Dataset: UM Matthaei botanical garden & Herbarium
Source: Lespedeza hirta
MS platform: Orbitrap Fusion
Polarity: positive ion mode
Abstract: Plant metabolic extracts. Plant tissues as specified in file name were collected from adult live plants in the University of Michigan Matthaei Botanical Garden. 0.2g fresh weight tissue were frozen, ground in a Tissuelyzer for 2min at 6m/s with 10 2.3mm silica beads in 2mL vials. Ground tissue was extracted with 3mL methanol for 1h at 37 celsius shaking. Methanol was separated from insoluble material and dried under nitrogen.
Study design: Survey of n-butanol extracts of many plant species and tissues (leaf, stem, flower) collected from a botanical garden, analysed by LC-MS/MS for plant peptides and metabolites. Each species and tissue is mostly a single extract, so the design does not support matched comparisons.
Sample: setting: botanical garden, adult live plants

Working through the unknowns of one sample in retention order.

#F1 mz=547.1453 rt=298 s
x:131.0491 I:336 label:C9H7O+
x:163.0753 I:417 label:C10H11O2+
x:379.0813 I:363 label:C21H15O7+ (C5H12O6 lost)
x:391.0797 I:684
x:409.0927 I:1000 label:C22H17O8+ (C4H10O5 lost)
x:427.1017 I:352 label:C22H19O9+ (C4H8O4 lost)
x:463.1036 I:326 label:C25H19O9+ (CH8O4 lost)
x:481.1113 I:727
x:493.1146 I:716 label:C26H21O10+ (3 H2O lost)
x:511.1242 I:761 label:C26H23O11+ (2 H2O lost)
Ion C26H27O13+, likely [M+H]+ of C26H26O13; structure open. Likely class: Flavonoids.
Ranked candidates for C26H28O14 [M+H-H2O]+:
Schaftoside, O=c1cc(-c2ccc(O)cc2)oc2c(C3OCC(O)C(O)C3O)c(O)c(C3OC(CO)C(O)C(O)C3O)c(O)c12 (0.09)
Isoschaftoside, O=c1cc(-c2ccc(O)cc2)oc2c(C3OC(CO)C(O)C(O)C3O)c(O)c(C3OCC(O)C(O)C3O)c(O)c12 (0.04)
other (0.87)

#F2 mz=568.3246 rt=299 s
x:60.0817 I:38
x:86.0970 I:43 label:C5H12N+
x:104.1074 I:834 label:C5H14NO+
x:184.0733 I:1000 label:C5H15NO4P+
x:353.1031 I:180
x:412.2118 I:45
x:452.2405 I:125 label:C20H39NO8P+ (C6H12O2 lost)
x:532.3036 I:119 label:C26H47NO8P+ (2 H2O lost)
x:550.3142 I:128 label:C26H49NO9P+ (H2O lost)
x:568.3227 I:121 label:precursor
Tentatively the lipid PC 18:1;O2 (C26H50NO10P, [M+H]+).

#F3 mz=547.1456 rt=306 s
x:131.0492 I:801 label:C9H7O+
x:137.0597 I:60 label:C8H9O2+
x:161.0596 I:646 label:C10H9O2+
x:163.0753 I:1000 label:C10H11O2+
x:311.1279 I:42 label:C19H19O4+
x:336.8122 I:39
x:391.0824 I:51
x:493.1136 I:45 label:C26H21O10+ (3 H2O lost)
x:502.2244 I:111
x:511.1249 I:41 label:C26H23O11+ (2 H2O lost)
Ion C26H27O13+, likely [M+H]+ of C26H26O13; structure open. A better scan would help confirm this.
Ranked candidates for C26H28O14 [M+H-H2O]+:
Schaftoside, O=c1cc(-c2ccc(O)cc2)oc2c(C3OCC(O)C(O)C3O)c(O)c(C3OC(CO)C(O)C(O)C3O)c(O)c12 (0.08)
Isoschaftoside, O=c1cc(-c2ccc(O)cc2)oc2c(C3OC(CO)C(O)C(O)C3O)c(O)c(C3OCC(O)C(O)C3O)c(O)c12 (0.04)
other (0.88)

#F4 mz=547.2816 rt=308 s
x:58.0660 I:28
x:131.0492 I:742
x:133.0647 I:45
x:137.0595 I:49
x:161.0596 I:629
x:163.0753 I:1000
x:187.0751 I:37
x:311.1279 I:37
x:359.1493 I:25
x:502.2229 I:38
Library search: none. Ranked ion formulas (unconfirmed): C30H44O7P+, score 0.70. If right, neutral C30H43O7P, [M+H]+. Under C30H44O7P+: fragment formulas: 163.0753 C10H11O2+, 161.0596 C10H9O2+, 137.0595 C8H9O2+, 133.0647 C9H9O+, 131.0492 C9H7O+.

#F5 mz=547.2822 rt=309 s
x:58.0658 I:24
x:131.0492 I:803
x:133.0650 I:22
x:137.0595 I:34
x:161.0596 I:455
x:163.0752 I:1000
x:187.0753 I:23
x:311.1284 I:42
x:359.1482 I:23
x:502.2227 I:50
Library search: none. Ranked ion formulas (unconfirmed): C29H43N2O6S+, score 0.08.

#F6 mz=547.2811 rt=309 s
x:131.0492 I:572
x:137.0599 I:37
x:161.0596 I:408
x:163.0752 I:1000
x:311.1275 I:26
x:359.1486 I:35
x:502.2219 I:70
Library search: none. Ranked ion formulas (unconfirmed): C32H39N2O6+, score 0.14.

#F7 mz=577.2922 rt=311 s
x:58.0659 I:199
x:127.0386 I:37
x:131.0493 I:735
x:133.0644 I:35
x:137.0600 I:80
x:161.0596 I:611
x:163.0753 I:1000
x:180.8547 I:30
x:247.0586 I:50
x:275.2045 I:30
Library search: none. Ranked ion formulas (unconfirmed): C28H46N2NaO7S+, score 0.10. By mass alone: 137.0600 C8H9O2+.

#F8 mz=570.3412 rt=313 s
x:86.0968 I:53 label:C5H12N+
x:91.0549 I:49 label:C7H7+
x:104.1073 I:1000 label:C5H14NO+
x:184.0733 I:975 label:C5H15NO4P+
x:412.2100 I:141 label:C17H35NO8P+ (C9H18O2 lost)
x:452.2412 I:166 label:C20H39NO8P+ (C6H14O2 lost)
x:516.3141 I:30
x:534.3179 I:141 label:C26H49NO8P+ (2 H2O lost)
x:552.3287 I:157 label:C26H51NO9P+ (H2O lost)
x:570.3416 I:165 label:precursor
Tentatively the lipid LPC 18:1;O3 (C26H52NO10P, [M+H]+).

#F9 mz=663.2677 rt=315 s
x:442.1752 I:126 label:C26H24N3O4+
x:460.1908 I:178 label:C31H26NO3+
x:472.1498 I:177 label:C26H22N3O6+ (C8H17NO4 lost)
x:473.1584 I:392
x:474.1652 I:310 label:C26H24N3O6+ (C8H15NO4 lost)
x:492.1743 I:110 label:C23H28N2O10+•
x:504.1742 I:204 label:C24H28N2O10+•
x:505.1841 I:1000
x:506.1928 I:301 label:C27H28N3O7+ (C7H11NO3 lost)
x:645.2576 I:143 label:C34H37N4O9+ (H2O lost)
Ion formula probably C34H39N4O10+.

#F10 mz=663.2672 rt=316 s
x:460.1875 I:199 label:C26H26N3O5+
x:472.1500 I:184 label:C26H22N3O6+ (C8H17NO4 lost)
x:473.1577 I:401 label:C23H25N2O9+ (C11H14N2O lost)
x:474.1659 I:354 label:C26H24N3O6+ (C8H15NO4 lost)
x:504.1759 I:141 label:C27H26N3O7+ (C7H13NO3 lost)
x:505.1841 I:1000
x:506.1923 I:299 label:C27H28N3O7+ (C7H11NO3 lost)
x:523.1942 I:150 label:C27H29N3O8+•
x:613.2280 I:103 label:C33H33N4O8+ (CH6O2 lost)
x:645.2551 I:131 label:C34H37N4O9+ (H2O lost)
Ion formula probably C34H39N4O10+.

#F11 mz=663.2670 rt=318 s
x:460.1880 I:237 label:C26H26N3O5+
x:472.1506 I:224 label:C26H22N3O6+ (C8H17NO4 lost)
x:473.1577 I:480 label:C23H25N2O9+ (C11H14N2O lost)
x:474.1664 I:450 label:C26H24N3O6+ (C8H15NO4 lost)
x:504.1779 I:168 label:C27H26N3O7+ (C7H13NO3 lost)
x:505.1841 I:1000
x:506.1933 I:338 label:C27H28N3O7+ (C7H11NO3 lost)
x:523.1937 I:158 label:C27H29N3O8+•
x:613.2288 I:131 label:C33H33N4O8+ (CH6O2 lost)
x:645.2568 I:175 label:C34H37N4O9+ (H2O lost)
Ion formula probably C34H39N4O10+.

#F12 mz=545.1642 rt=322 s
x:58.0658 I:18
x:107.0494 I:7
x:137.0585 I:7
x:176.1507 I:8
x:229.0681 I:9 label:C8H14NaO6+
x:251.0665 I:9
x:317.0841 I:210 label:C11H18NaO9+
x:413.1186 I:14
x:437.1061 I:9 label:C18H22NaO11+ (C7H8O lost)
x:545.1627 I:1000 label:precursor
Ion C25H30NaO12+, likely [M+Na]+ of C25H30O12; structure open. A better scan would help confirm this.

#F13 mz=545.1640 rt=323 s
x:58.0660 I:91
x:84.8708 I:31
x:137.0596 I:88 label:C8H9O2+
x:233.2769 I:35
x:311.1274 I:72 label:C19H19O4+
x:317.0846 I:221 label:C11H18NaO9+
x:441.2525 I:33
x:476.7916 I:32
x:545.1633 I:1000 label:precursor
Ion C25H30NaO12+, likely [M+Na]+ of C25H30O12; structure open. A better scan would help confirm this.

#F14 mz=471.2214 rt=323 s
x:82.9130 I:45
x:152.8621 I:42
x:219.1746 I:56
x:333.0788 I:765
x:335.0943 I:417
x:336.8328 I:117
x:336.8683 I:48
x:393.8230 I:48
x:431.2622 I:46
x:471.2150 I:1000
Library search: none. Ranked ion formulas (unconfirmed): C21H36NaO10+, score 0.09.

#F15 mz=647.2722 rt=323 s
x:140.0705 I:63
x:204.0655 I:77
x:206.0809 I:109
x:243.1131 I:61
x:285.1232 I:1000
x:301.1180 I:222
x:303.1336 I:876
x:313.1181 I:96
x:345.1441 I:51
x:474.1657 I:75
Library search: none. Ranked ion formulas (unconfirmed): C37H40N2NaO7+, score 0.30. By mass alone: 140.0705 C7H10NO2+.
